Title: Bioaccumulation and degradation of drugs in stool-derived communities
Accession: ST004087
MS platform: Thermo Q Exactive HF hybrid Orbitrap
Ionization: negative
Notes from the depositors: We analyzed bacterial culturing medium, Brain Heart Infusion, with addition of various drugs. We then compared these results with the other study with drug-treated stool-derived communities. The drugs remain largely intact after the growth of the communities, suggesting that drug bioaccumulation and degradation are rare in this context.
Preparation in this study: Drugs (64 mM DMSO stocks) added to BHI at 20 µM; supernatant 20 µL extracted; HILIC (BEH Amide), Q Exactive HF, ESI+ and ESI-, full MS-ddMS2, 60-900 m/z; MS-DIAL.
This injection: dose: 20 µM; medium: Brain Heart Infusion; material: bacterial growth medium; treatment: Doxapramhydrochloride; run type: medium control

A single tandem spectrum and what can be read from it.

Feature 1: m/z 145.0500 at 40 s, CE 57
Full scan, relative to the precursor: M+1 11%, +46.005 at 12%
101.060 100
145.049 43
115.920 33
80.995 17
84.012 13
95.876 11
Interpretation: Tentative composition C6H9O4-. (p = 0.90).
Peaks: 101.060: C5H9O2- loss of CO2; 145.049: C6H9O4- (precursor)
